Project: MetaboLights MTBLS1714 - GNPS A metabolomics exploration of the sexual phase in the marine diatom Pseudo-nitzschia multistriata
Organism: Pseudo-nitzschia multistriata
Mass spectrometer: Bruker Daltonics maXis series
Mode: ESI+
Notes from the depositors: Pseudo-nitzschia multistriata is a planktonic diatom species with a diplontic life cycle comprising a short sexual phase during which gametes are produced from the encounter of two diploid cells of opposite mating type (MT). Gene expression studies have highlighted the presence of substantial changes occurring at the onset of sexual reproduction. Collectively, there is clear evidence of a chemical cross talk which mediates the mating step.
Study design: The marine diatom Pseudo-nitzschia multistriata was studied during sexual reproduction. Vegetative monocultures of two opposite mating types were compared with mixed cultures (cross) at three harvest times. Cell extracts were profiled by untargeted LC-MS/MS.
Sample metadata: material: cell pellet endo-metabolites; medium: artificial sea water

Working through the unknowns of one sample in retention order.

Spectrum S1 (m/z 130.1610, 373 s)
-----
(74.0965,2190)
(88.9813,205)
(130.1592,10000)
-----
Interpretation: Ion formula C8H20N+; adduct and structure open. Likely class: Organonitrogen compounds. Confidence 0.92.

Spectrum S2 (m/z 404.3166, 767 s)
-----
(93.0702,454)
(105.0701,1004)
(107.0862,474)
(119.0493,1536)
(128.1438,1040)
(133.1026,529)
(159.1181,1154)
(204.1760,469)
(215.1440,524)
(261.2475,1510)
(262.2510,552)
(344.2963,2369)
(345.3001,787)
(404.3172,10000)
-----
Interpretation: Precursor loses C2H4O2 to 344.2963. C25H42NO3+; most likely C25H41NO3 as [M+H]+. No structure assigned. Confidence 0.83.

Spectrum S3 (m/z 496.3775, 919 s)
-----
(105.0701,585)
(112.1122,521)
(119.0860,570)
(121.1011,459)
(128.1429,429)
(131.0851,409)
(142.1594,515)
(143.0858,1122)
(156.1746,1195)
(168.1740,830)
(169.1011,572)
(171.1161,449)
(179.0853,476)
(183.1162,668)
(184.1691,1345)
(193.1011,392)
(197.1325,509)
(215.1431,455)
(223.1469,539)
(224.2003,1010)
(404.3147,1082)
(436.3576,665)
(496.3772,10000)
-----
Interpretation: Precursor loses C2H4O2 to 436.3576. Best ion formula, uncertain: C32H50NO3+. Confidence 0.82.

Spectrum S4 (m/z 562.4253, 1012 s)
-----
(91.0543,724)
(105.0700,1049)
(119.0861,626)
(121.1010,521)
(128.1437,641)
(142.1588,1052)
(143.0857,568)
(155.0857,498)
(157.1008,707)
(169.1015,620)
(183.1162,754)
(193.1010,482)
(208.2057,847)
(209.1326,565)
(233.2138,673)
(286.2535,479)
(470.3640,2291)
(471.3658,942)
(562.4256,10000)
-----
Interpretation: Low-mass fragments fit 157.1008 C12H13+, 142.1588 C9H20N+, 128.1437 C8H18N+, 105.0700 C8H9+, 91.0543 C7H7+. Possible markers: 91.0543 (benzyl or tropylium). Tentative formulas, best first: C37H56NO3+, score 0.71.

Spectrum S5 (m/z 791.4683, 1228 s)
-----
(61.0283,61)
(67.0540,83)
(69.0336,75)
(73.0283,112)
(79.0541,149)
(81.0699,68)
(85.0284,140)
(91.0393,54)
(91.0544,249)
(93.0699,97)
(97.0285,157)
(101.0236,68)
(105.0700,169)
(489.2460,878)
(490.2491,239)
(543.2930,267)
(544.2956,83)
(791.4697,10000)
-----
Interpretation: Low-mass fragments fit 105.0700 C8H9+, 97.0285 C5H5O2+, 91.0544 C7H7+, 85.0284 C4H5O2+, 79.0541 C6H7+. Possible markers: 91.0544 (benzyl or tropylium).

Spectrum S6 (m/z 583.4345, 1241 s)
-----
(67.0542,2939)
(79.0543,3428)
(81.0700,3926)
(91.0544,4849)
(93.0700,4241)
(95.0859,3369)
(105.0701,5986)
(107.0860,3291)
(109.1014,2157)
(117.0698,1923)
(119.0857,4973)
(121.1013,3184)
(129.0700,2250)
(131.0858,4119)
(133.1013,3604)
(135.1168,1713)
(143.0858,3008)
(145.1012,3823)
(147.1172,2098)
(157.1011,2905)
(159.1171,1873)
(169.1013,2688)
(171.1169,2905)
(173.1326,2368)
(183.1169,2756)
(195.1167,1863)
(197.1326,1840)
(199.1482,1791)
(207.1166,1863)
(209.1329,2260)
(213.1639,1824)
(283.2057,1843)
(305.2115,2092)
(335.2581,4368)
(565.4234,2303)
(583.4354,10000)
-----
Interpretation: Precursor loses H2O to 565.4234. Best ion formula, uncertain: C37H59O5+.

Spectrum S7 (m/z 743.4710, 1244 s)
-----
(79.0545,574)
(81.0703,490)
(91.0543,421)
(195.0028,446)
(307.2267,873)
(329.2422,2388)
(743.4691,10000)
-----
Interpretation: Low-mass fragments fit 91.0543 C7H7+, 81.0703 C6H9+, 79.0545 C6H7+. Possible markers: 91.0543 (benzyl or tropylium).

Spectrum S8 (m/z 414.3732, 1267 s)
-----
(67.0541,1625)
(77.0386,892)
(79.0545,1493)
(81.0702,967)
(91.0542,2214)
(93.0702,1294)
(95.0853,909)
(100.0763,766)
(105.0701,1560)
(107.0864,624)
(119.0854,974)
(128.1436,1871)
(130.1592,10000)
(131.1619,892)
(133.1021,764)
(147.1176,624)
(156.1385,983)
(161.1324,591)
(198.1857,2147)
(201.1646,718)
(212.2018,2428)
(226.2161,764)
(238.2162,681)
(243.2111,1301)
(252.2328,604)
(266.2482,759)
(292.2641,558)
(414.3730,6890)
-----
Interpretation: C28H48NO+; most likely C28H47NO as [M+H]+. No structure assigned. Confidence 0.80.
Candidates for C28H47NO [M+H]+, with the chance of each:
- CCC=CCC=CCC=CCC=CCC=CCCCC(=O)N(CCCC)CCCC (in silico) (0.14)
- CCC=CCC=CCC=CCC=CCC=CCCCC(=O)NCCCCCCCC (in silico) (0.06)
- none of these (0.80)
